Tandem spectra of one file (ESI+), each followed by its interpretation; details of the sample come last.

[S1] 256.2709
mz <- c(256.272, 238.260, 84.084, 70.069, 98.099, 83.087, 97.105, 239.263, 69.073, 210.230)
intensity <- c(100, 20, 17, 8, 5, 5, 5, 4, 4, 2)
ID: Mass differences fit H2O to 238.260, C2H6O to 210.230. Observed at 9.2 min.

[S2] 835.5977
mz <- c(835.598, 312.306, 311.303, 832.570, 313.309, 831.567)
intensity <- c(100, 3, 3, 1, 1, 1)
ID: Ion formula probably C47H84N2O8P+. This ion alone may not settle the call. Observed at 9.4 min.

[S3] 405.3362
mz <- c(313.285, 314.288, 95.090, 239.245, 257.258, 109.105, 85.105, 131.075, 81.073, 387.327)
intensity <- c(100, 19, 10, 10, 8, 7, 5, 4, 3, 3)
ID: Ion formula probably C26H45O3+. Much of the strong signal is not assigned to this ion. Observed at 8.1 min.

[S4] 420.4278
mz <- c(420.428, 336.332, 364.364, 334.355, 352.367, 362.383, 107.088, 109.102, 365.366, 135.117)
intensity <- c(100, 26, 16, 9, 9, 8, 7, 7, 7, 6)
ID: Mass differences fit C4H8 to 364.364, C5H8 to 352.367. Low-mass fragments fit 135.117 C10H15+, 109.102 C8H13+. Observed at 10.7 min.

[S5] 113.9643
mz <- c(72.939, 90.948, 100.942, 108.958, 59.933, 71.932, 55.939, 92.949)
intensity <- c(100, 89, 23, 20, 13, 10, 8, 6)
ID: Reads as inorganic or metal-containing ion. Observed at 13.3 min.

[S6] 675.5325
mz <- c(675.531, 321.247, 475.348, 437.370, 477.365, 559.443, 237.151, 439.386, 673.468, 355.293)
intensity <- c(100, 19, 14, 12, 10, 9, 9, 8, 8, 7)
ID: Ranked ion formulas (unconfirmed): C37H75N2O6S+ (score 0.09, explains 85%). Observed at 11.6 min.

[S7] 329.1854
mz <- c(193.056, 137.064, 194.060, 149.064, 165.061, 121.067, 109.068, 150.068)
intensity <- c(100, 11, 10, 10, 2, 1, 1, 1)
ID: Ion formula probably C19H25N2O3+. Much of the strong signal is not assigned to this ion. Observed at 8.0 min.

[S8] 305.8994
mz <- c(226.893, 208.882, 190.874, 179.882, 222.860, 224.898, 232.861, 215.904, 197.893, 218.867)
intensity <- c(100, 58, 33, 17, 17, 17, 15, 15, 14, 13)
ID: Reads as inorganic or metal-containing ion. Observed at 13.3 min.

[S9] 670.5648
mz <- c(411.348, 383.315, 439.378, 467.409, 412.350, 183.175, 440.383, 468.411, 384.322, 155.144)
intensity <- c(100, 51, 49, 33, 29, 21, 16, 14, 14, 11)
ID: C39H76NO7+; most likely C39H72O7 as [M+NH4]+. No structure assigned. Observed at 13.1 min.

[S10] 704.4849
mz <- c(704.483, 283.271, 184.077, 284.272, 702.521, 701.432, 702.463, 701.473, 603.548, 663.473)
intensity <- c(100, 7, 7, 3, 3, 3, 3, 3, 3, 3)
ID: Ion formula probably C37H71NO9P+. Observed at 11.1 min.

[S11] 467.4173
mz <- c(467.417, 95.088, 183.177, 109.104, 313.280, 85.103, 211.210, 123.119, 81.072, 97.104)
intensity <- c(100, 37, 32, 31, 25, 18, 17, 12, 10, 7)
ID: No annotation. Observed at 10.8 min.

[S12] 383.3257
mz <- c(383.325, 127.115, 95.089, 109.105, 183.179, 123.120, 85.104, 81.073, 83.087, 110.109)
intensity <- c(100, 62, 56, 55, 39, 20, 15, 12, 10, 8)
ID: Ion formula probably C22H43N2O3+. Much of the strong signal is not assigned to this ion. Observed at 9.4 min.

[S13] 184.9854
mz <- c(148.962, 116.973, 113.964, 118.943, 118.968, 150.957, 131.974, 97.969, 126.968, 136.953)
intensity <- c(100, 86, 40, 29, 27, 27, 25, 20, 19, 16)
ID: Reads as inorganic or metal-containing ion. Observed at 13.3 min.

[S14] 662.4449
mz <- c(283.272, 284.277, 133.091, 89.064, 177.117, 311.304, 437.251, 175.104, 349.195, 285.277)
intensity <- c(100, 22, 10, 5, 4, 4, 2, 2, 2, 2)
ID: Ion formula probably C34H64NO11+. This spectrum alone may not be enough to confirm it. Much of the strong signal is not assigned to this ion. Observed at 8.3 min.

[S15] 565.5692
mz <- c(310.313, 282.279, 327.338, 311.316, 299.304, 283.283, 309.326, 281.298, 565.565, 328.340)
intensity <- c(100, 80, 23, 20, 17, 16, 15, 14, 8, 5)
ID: Likely N-[2-(hexadecanoylamino)ethyl]octadecanamide, CCCCCCCCCCCCCCCCCC(=O)NCCNC(=O)CCCCCCCCCCCCCCC or a close isomer (C36H72N2O2, [M+H]+). Observed at 13.1 min.
Candidates for C36H72N2O2 [M+H]+, with the chance of each: N-[2-(hexadecanoylamino)ethyl]octadecanamide, CCCCCCCCCCCCCCCCCC(=O)NCCNC(=O)CCCCCCCCCCCCCCC, p=0.73; not listed, p=0.27

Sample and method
Source given for the study: food metagenome
Instrument: maXis
Run details: method: C18 RP-UHPLC, positive mode LC-MS/MS, Bruker maXis Impact; extract: ethanol; food description: coconut vanilla panna cotta
Study: GFOP - Food - Plate22 grain complex
